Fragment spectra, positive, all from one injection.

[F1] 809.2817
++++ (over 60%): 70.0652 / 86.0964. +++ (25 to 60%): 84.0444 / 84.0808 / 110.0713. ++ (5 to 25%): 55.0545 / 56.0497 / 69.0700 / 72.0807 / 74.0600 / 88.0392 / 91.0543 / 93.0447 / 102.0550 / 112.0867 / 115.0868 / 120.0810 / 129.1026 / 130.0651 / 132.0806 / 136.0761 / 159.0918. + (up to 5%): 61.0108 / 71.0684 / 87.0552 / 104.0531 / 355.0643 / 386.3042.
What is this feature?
Low-mass fragments fit 159.0918 C10H11N2+, 136.0761 C8H10NO+, 132.0806 C9H10N+, 130.0651 C9H8N+, 129.1026 C6H13N2O+, 120.0810 C8H10N+, 115.0868 C5H11N2O+, 112.0867 C5H10N3+, 110.0713 C5H8N3+, 102.0550 C4H8NO2+, 93.0447 C5H5N2+, 91.0543 C7H7+, 88.0392 C3H6NO2+, 86.0964 C5H12N+, 84.0808 C5H10N+, 84.0444 C4H6NO+, 74.0600 C3H8NO+, 72.0807 C4H10N+, 70.0652 C4H8N+, 69.0700 C5H9+, 56.0497 C3H6N+, 55.0545 C4H7+. Commonly read as 136.0761 (tyrosine immonium), 120.0810 (phenylalanine immonium), 110.0713 (histidine immonium), though other structures fit. It comes off at 5.0 min.

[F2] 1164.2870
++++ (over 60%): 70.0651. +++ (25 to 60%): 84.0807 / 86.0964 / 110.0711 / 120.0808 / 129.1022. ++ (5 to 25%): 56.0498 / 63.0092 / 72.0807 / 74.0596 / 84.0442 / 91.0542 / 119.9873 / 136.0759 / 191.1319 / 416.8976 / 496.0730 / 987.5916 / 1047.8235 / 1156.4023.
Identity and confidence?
Low-mass fragments fit 136.0759 C8H10NO+, 129.1022 C6H13N2O+, 120.0808 C8H10N+, 110.0711 C5H8N3+, 91.0542 C7H7+, 86.0964 C5H12N+, 84.0807 C5H10N+, 84.0442 C4H6NO+, 74.0596 C3H8NO+, 72.0807 C4H10N+, 70.0651 C4H8N+, 56.0498 C3H6N+. Commonly read as 120.0808 (phenylalanine immonium), 110.0711 (histidine immonium), 86.0964 (leucine or isoleucine immonium), though other structures fit. It comes off at 5.0 min.

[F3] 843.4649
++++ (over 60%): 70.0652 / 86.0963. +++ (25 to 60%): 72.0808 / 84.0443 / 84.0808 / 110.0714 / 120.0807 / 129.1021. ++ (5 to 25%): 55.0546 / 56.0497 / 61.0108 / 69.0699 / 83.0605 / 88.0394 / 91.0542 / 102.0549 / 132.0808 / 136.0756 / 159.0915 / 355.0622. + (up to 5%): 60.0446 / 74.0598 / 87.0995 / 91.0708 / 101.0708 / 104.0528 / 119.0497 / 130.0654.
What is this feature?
Low-mass fragments fit 159.0915 C10H11N2+, 136.0756 C8H10NO+, 132.0808 C9H10N+, 129.1021 C6H13N2O+, 120.0807 C8H10N+, 110.0714 C5H8N3+, 102.0549 C4H8NO2+, 91.0542 C7H7+, 88.0394 C3H6NO2+, 86.0963 C5H12N+, 84.0808 C5H10N+, 84.0443 C4H6NO+, 83.0605 C4H7N2+, 72.0808 C4H10N+, 70.0652 C4H8N+, 69.0699 C5H9+, 56.0497 C3H6N+, 55.0546 C4H7+. Commonly read as 136.0756 (tyrosine immonium), 120.0807 (phenylalanine immonium), 110.0714 (histidine immonium), though other structures fit. It comes off at 5.0 min.

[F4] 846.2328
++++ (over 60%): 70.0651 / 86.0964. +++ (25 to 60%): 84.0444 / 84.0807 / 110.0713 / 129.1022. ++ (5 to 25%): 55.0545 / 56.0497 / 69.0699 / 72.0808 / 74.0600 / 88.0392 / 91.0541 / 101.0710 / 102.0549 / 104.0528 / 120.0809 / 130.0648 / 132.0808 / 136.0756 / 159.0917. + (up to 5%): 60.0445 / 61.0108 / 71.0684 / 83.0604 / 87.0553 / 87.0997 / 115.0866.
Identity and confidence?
Low-mass fragments fit 159.0917 C10H11N2+, 136.0756 C8H10NO+, 132.0808 C9H10N+, 130.0648 C9H8N+, 129.1022 C6H13N2O+, 120.0809 C8H10N+, 110.0713 C5H8N3+, 102.0549 C4H8NO2+, 101.0710 C4H9N2O+, 91.0541 C7H7+, 88.0392 C3H6NO2+, 86.0964 C5H12N+, 84.0807 C5H10N+, 84.0444 C4H6NO+, 74.0600 C3H8NO+, 72.0808 C4H10N+, 70.0651 C4H8N+, 69.0699 C5H9+, 56.0497 C3H6N+, 55.0545 C4H7+. Commonly read as 136.0756 (tyrosine immonium), 120.0809 (phenylalanine immonium), 110.0713 (histidine immonium), though other structures fit. It comes off at 5.0 min.

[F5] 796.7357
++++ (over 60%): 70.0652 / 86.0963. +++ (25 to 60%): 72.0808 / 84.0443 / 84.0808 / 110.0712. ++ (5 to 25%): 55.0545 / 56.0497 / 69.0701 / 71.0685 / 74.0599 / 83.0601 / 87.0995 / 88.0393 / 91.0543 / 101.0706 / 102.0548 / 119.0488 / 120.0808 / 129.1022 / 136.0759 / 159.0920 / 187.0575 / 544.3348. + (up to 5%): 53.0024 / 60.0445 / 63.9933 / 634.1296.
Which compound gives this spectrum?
Low-mass fragments fit 159.0920 C10H11N2+, 136.0759 C8H10NO+, 129.1022 C6H13N2O+, 120.0808 C8H10N+, 119.0488 C8H7O+, 110.0712 C5H8N3+, 102.0548 C4H8NO2+, 101.0706 C4H9N2O+, 91.0543 C7H7+, 88.0393 C3H6NO2+, 86.0963 C5H12N+, 84.0808 C5H10N+, 84.0443 C4H6NO+, 83.0601 C4H7N2+, 74.0599 C3H8NO+, 72.0808 C4H10N+, 70.0652 C4H8N+, 69.0701 C5H9+, 56.0497 C3H6N+, 55.0545 C4H7+. Commonly read as 136.0759 (tyrosine immonium), 120.0808 (phenylalanine immonium), 110.0712 (histidine immonium), though other structures fit. It comes off at 5.0 min.

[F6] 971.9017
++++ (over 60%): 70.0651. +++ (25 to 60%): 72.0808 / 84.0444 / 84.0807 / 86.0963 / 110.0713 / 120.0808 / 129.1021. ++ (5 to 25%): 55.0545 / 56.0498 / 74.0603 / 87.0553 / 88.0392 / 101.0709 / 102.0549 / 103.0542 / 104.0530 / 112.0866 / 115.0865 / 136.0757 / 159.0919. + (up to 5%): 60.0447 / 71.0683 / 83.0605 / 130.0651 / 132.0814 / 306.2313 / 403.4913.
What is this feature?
Low-mass fragments fit 159.0919 C10H11N2+, 136.0757 C8H10NO+, 129.1021 C6H13N2O+, 120.0808 C8H10N+, 115.0865 C5H11N2O+, 112.0866 C5H10N3+, 110.0713 C5H8N3+, 103.0542 C8H7+, 102.0549 C4H8NO2+, 101.0709 C4H9N2O+, 88.0392 C3H6NO2+, 87.0553 C3H7N2O+, 86.0963 C5H12N+, 84.0807 C5H10N+, 84.0444 C4H6NO+, 74.0603 C3H8NO+, 72.0808 C4H10N+, 70.0651 C4H8N+, 56.0498 C3H6N+, 55.0545 C4H7+. Commonly read as 136.0757 (tyrosine immonium), 120.0808 (phenylalanine immonium), 110.0713 (histidine immonium), though other structures fit. It comes off at 5.0 min.

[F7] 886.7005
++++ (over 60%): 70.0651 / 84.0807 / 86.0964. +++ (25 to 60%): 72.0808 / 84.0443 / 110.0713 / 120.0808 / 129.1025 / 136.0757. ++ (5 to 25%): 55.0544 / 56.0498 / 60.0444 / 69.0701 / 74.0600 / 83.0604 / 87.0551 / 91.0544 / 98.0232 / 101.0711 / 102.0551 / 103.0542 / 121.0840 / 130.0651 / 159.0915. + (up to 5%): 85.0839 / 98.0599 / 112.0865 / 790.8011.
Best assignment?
Low-mass fragments fit 159.0915 C10H11N2+, 136.0757 C8H10NO+, 130.0651 C9H8N+, 129.1025 C6H13N2O+, 120.0808 C8H10N+, 110.0713 C5H8N3+, 103.0542 C8H7+, 102.0551 C4H8NO2+, 101.0711 C4H9N2O+, 98.0232 C4H4NO2+, 91.0544 C7H7+, 87.0551 C3H7N2O+, 86.0964 C5H12N+, 84.0807 C5H10N+, 84.0443 C4H6NO+, 83.0604 C4H7N2+, 74.0600 C3H8NO+, 72.0808 C4H10N+, 70.0651 C4H8N+, 69.0701 C5H9+, 60.0444 C2H6NO+, 56.0498 C3H6N+, 55.0544 C4H7+. Commonly read as 136.0757 (tyrosine immonium), 120.0808 (phenylalanine immonium), 110.0713 (histidine immonium), though other structures fit. It comes off at 5.0 min.

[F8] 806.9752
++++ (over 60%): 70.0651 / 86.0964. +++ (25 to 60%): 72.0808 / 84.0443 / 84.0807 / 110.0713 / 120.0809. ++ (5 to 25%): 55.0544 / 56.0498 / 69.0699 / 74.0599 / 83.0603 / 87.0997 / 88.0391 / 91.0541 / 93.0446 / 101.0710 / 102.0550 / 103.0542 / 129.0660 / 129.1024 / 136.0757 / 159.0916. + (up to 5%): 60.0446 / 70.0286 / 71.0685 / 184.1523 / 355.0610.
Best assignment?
Low-mass fragments fit 159.0916 C10H11N2+, 136.0757 C8H10NO+, 129.1024 C6H13N2O+, 129.0660 C5H9N2O2+, 120.0809 C8H10N+, 110.0713 C5H8N3+, 103.0542 C8H7+, 102.0550 C4H8NO2+, 101.0710 C4H9N2O+, 93.0446 C5H5N2+, 91.0541 C7H7+, 88.0391 C3H6NO2+, 86.0964 C5H12N+, 84.0807 C5H10N+, 84.0443 C4H6NO+, 83.0603 C4H7N2+, 74.0599 C3H8NO+, 72.0808 C4H10N+, 70.0651 C4H8N+, 69.0699 C5H9+, 56.0498 C3H6N+, 55.0544 C4H7+. Commonly read as 136.0757 (tyrosine immonium), 120.0809 (phenylalanine immonium), 110.0713 (histidine immonium), though other structures fit. It comes off at 5.1 min.

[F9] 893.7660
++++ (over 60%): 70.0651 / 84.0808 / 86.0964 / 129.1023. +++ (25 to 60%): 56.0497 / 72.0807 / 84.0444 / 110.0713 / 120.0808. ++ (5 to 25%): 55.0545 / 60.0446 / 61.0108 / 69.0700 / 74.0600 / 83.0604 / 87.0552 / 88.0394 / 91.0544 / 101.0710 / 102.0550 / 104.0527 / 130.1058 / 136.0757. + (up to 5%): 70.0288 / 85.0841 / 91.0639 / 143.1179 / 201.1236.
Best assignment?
Low-mass fragments fit 136.0757 C8H10NO+, 129.1023 C6H13N2O+, 120.0808 C8H10N+, 110.0713 C5H8N3+, 102.0550 C4H8NO2+, 101.0710 C4H9N2O+, 91.0544 C7H7+, 88.0394 C3H6NO2+, 87.0552 C3H7N2O+, 86.0964 C5H12N+, 84.0808 C5H10N+, 84.0444 C4H6NO+, 83.0604 C4H7N2+, 74.0600 C3H8NO+, 72.0807 C4H10N+, 70.0651 C4H8N+, 69.0700 C5H9+, 60.0446 C2H6NO+, 56.0497 C3H6N+, 55.0545 C4H7+. Commonly read as 120.0808 (phenylalanine immonium), 110.0713 (histidine immonium), 86.0964 (leucine or isoleucine immonium), though other structures fit. It comes off at 5.1 min.

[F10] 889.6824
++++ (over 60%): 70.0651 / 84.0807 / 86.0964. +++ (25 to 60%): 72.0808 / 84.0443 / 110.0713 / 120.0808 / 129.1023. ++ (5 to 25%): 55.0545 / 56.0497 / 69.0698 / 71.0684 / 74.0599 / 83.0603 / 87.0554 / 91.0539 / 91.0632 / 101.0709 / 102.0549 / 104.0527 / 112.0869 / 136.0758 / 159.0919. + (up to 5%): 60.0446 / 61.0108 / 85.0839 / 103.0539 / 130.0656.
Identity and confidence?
Low-mass fragments fit 159.0919 C10H11N2+, 136.0758 C8H10NO+, 129.1023 C6H13N2O+, 120.0808 C8H10N+, 112.0869 C5H10N3+, 110.0713 C5H8N3+, 102.0549 C4H8NO2+, 101.0709 C4H9N2O+, 91.0539 C7H7+, 87.0554 C3H7N2O+, 86.0964 C5H12N+, 84.0807 C5H10N+, 84.0443 C4H6NO+, 83.0603 C4H7N2+, 74.0599 C3H8NO+, 72.0808 C4H10N+, 70.0651 C4H8N+, 69.0698 C5H9+, 56.0497 C3H6N+, 55.0545 C4H7+. Commonly read as 136.0758 (tyrosine immonium), 120.0808 (phenylalanine immonium), 110.0713 (histidine immonium), though other structures fit. It comes off at 5.1 min.

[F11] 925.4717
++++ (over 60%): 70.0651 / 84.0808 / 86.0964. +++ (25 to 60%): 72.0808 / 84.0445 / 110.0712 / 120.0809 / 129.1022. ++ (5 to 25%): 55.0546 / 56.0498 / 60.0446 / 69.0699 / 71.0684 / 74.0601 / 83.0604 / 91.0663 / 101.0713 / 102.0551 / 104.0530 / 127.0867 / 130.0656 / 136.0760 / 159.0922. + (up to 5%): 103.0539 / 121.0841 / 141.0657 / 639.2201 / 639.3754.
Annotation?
Low-mass fragments fit 159.0922 C10H11N2+, 136.0760 C8H10NO+, 130.0656 C9H8N+, 129.1022 C6H13N2O+, 127.0867 C6H11N2O+, 120.0809 C8H10N+, 110.0712 C5H8N3+, 102.0551 C4H8NO2+, 101.0713 C4H9N2O+, 86.0964 C5H12N+, 84.0808 C5H10N+, 84.0445 C4H6NO+, 83.0604 C4H7N2+, 74.0601 C3H8NO+, 72.0808 C4H10N+, 70.0651 C4H8N+, 69.0699 C5H9+, 60.0446 C2H6NO+, 56.0498 C3H6N+, 55.0546 C4H7+. Commonly read as 136.0760 (tyrosine immonium), 120.0809 (phenylalanine immonium), 110.0712 (histidine immonium), though other structures fit. It comes off at 5.1 min.

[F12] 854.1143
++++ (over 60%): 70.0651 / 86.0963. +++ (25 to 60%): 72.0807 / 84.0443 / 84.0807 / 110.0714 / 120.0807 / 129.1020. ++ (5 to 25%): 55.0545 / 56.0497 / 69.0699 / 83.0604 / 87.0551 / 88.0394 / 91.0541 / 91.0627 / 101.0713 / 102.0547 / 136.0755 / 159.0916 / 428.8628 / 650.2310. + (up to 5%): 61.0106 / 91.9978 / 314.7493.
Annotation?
Low-mass fragments fit 159.0916 C10H11N2+, 136.0755 C8H10NO+, 129.1020 C6H13N2O+, 120.0807 C8H10N+, 110.0714 C5H8N3+, 102.0547 C4H8NO2+, 101.0713 C4H9N2O+, 91.0541 C7H7+, 88.0394 C3H6NO2+, 87.0551 C3H7N2O+, 86.0963 C5H12N+, 84.0807 C5H10N+, 84.0443 C4H6NO+, 83.0604 C4H7N2+, 72.0807 C4H10N+, 70.0651 C4H8N+, 69.0699 C5H9+, 56.0497 C3H6N+, 55.0545 C4H7+. Commonly read as 136.0755 (tyrosine immonium), 120.0807 (phenylalanine immonium), 110.0714 (histidine immonium), though other structures fit. It comes off at 5.1 min.

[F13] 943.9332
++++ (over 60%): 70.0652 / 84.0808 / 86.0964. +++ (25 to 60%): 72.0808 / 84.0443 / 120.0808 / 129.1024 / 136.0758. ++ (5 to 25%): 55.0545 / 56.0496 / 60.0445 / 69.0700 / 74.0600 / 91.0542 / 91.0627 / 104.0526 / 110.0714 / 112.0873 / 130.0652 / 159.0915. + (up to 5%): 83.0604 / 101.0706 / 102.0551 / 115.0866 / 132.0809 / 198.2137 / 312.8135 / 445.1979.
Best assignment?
Low-mass fragments fit 159.0915 C10H11N2+, 136.0758 C8H10NO+, 130.0652 C9H8N+, 129.1024 C6H13N2O+, 120.0808 C8H10N+, 112.0873 C5H10N3+, 110.0714 C5H8N3+, 91.0542 C7H7+, 86.0964 C5H12N+, 84.0808 C5H10N+, 84.0443 C4H6NO+, 74.0600 C3H8NO+, 72.0808 C4H10N+, 70.0652 C4H8N+, 69.0700 C5H9+, 60.0445 C2H6NO+, 56.0496 C3H6N+, 55.0545 C4H7+. Commonly read as 136.0758 (tyrosine immonium), 120.0808 (phenylalanine immonium), 110.0714 (histidine immonium), though other structures fit. It comes off at 5.1 min.

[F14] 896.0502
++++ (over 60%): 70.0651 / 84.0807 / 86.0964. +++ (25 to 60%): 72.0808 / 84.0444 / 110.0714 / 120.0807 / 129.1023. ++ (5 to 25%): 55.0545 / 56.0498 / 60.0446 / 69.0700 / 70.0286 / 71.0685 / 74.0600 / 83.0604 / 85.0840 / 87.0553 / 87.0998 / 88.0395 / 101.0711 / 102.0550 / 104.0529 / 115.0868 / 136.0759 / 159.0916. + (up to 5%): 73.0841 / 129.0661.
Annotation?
Low-mass fragments fit 159.0916 C10H11N2+, 136.0759 C8H10NO+, 129.1023 C6H13N2O+, 120.0807 C8H10N+, 115.0868 C5H11N2O+, 110.0714 C5H8N3+, 102.0550 C4H8NO2+, 101.0711 C4H9N2O+, 88.0395 C3H6NO2+, 87.0553 C3H7N2O+, 86.0964 C5H12N+, 84.0807 C5H10N+, 84.0444 C4H6NO+, 83.0604 C4H7N2+, 74.0600 C3H8NO+, 72.0808 C4H10N+, 70.0651 C4H8N+, 70.0286 C3H4NO+, 69.0700 C5H9+, 60.0446 C2H6NO+, 56.0498 C3H6N+, 55.0545 C4H7+. Commonly read as 136.0759 (tyrosine immonium), 120.0807 (phenylalanine immonium), 110.0714 (histidine immonium), though other structures fit. It comes off at 5.1 min.

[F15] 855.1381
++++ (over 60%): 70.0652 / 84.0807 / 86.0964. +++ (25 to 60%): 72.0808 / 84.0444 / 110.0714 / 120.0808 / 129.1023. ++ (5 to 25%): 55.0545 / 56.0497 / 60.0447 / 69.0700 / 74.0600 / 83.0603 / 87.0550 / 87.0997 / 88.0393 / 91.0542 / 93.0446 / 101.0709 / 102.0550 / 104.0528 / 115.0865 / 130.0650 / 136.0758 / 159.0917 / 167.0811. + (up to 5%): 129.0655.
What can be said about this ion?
Low-mass fragments fit 167.0811 C8H11N2O2+, 159.0917 C10H11N2+, 136.0758 C8H10NO+, 130.0650 C9H8N+, 129.1023 C6H13N2O+, 120.0808 C8H10N+, 115.0865 C5H11N2O+, 110.0714 C5H8N3+, 102.0550 C4H8NO2+, 101.0709 C4H9N2O+, 93.0446 C5H5N2+, 91.0542 C7H7+, 88.0393 C3H6NO2+, 87.0550 C3H7N2O+, 86.0964 C5H12N+, 84.0807 C5H10N+, 84.0444 C4H6NO+, 83.0603 C4H7N2+, 74.0600 C3H8NO+, 72.0808 C4H10N+, 70.0652 C4H8N+, 69.0700 C5H9+, 60.0447 C2H6NO+, 56.0497 C3H6N+, 55.0545 C4H7+. Commonly read as 136.0758 (tyrosine immonium), 120.0808 (phenylalanine immonium), 110.0714 (histidine immonium), though other structures fit. It comes off at 5.1 min.

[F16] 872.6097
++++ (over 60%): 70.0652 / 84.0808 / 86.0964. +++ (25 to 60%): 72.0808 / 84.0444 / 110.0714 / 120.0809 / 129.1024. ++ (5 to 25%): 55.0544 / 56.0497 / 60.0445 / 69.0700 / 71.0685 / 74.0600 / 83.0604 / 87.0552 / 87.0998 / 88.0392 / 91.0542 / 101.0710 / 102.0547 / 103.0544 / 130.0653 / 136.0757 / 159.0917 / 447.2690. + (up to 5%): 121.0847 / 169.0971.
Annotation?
Low-mass fragments fit 159.0917 C10H11N2+, 136.0757 C8H10NO+, 130.0653 C9H8N+, 129.1024 C6H13N2O+, 120.0809 C8H10N+, 110.0714 C5H8N3+, 103.0544 C8H7+, 102.0547 C4H8NO2+, 101.0710 C4H9N2O+, 91.0542 C7H7+, 88.0392 C3H6NO2+, 87.0552 C3H7N2O+, 86.0964 C5H12N+, 84.0808 C5H10N+, 84.0444 C4H6NO+, 83.0604 C4H7N2+, 74.0600 C3H8NO+, 72.0808 C4H10N+, 70.0652 C4H8N+, 69.0700 C5H9+, 60.0445 C2H6NO+, 56.0497 C3H6N+, 55.0544 C4H7+. Commonly read as 136.0757 (tyrosine immonium), 120.0809 (phenylalanine immonium), 110.0714 (histidine immonium), though other structures fit. It comes off at 5.1 min.

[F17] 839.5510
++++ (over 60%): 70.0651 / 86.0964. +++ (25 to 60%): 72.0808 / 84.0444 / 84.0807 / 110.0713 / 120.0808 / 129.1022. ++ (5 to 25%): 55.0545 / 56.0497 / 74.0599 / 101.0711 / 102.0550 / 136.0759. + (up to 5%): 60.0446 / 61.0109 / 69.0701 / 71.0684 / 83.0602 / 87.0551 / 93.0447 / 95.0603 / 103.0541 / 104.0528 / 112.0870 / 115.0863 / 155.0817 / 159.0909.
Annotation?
Low-mass fragments fit 136.0759 C8H10NO+, 129.1022 C6H13N2O+, 120.0808 C8H10N+, 110.0713 C5H8N3+, 102.0550 C4H8NO2+, 101.0711 C4H9N2O+, 86.0964 C5H12N+, 84.0807 C5H10N+, 84.0444 C4H6NO+, 74.0599 C3H8NO+, 72.0808 C4H10N+, 70.0651 C4H8N+, 56.0497 C3H6N+, 55.0545 C4H7+. Commonly read as 120.0808 (phenylalanine immonium), 110.0713 (histidine immonium), 86.0964 (leucine or isoleucine immonium), though other structures fit. It comes off at 5.1 min.

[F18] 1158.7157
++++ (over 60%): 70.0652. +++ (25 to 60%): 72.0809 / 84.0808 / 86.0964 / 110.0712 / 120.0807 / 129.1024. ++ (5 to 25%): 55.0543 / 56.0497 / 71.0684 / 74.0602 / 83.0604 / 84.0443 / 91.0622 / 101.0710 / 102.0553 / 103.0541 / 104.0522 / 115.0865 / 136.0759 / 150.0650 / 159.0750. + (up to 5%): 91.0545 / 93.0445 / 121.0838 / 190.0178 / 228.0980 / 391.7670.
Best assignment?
Likely formula C30H50O10 ([2M+NH4]+, ion C60H104NO20+). This ion alone may not settle the call. Estimated probability 0.85. It comes off at 5.1 min.
Peak formulas, by exact mass: 136.0759 C8H10NO+; 120.0807 C8H10N+; 103.0541 C8H7+; 102.0553 C4H8NO2+; 91.0545 C7H7+; 86.0964 C5H12N+; 84.0808 C5H10N+; 84.0443 C4H6NO+; 74.0602 C3H8NO+; 72.0809 C4H10N+; 70.0652 C4H8N+; 56.0497 C3H6N+; 55.0543 C4H7+

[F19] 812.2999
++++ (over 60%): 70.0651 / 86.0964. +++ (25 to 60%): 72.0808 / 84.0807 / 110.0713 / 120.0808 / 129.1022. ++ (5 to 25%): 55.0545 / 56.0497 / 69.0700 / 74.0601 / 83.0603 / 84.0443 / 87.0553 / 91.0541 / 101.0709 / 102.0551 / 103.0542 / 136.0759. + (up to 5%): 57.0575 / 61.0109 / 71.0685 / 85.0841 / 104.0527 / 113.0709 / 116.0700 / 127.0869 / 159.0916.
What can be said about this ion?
Low-mass fragments fit 136.0759 C8H10NO+, 129.1022 C6H13N2O+, 120.0808 C8H10N+, 110.0713 C5H8N3+, 103.0542 C8H7+, 102.0551 C4H8NO2+, 101.0709 C4H9N2O+, 91.0541 C7H7+, 87.0553 C3H7N2O+, 86.0964 C5H12N+, 84.0807 C5H10N+, 84.0443 C4H6NO+, 83.0603 C4H7N2+, 74.0601 C3H8NO+, 72.0808 C4H10N+, 70.0651 C4H8N+, 69.0700 C5H9+, 56.0497 C3H6N+, 55.0545 C4H7+. Commonly read as 120.0808 (phenylalanine immonium), 110.0713 (histidine immonium), 86.0964 (leucine or isoleucine immonium), though other structures fit. It comes off at 5.1 min.

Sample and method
Organism: Mus musculus
MS platform: Q Exactive
Study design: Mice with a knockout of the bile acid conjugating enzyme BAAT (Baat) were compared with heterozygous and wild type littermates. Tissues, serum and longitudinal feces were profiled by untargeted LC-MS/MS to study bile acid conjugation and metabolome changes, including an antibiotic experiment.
Extract: 70% methanol
Material: ileum
Study: BAAT knockout mouse metabolome
Keywords: Mouse, bile acid, BAAT
Accession: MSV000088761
